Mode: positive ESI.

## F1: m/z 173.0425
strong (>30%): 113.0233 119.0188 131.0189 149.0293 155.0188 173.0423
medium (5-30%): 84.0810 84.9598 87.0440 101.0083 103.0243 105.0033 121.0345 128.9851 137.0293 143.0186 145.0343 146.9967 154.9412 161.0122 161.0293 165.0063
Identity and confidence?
Low-mass fragments fit 113.0233 C5H5O3+, 87.0440 C4H7O2+. No formula scored well. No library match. tR 0.4 min.

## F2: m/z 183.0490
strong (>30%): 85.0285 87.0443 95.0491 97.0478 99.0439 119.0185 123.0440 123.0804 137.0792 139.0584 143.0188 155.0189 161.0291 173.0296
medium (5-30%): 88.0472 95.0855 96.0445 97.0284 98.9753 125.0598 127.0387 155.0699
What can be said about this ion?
Mass differences fit C2H4 to 155.0189, CO2 to 139.0584, C3H2O3 to 97.0478. Low-mass fragments fit 125.0598 C7H9O2+, 123.0440 C7H7O2+, 99.0439 C5H7O2+, 97.0284 C5H5O2+, 95.0855 C7H11+, 95.0491 C6H7O+, 85.0285 C4H5O2+. No formula scored well. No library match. tR 0.4 min.

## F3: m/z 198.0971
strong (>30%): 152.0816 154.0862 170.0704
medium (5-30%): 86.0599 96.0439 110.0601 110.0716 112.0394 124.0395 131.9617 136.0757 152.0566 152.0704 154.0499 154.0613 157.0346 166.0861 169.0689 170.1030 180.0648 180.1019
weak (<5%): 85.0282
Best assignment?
Tentative composition C6H16NO6+. This scan alone may not settle the call. tR 0.4 min.

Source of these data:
Species named by the depositors: Homo sapiens
Instrument: Q Exactive
Preparation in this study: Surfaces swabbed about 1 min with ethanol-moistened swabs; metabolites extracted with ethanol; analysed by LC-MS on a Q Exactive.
Setting: house
Extract: ethanol
Material: surface swab
Title: Homechem LCMS data
MassIVE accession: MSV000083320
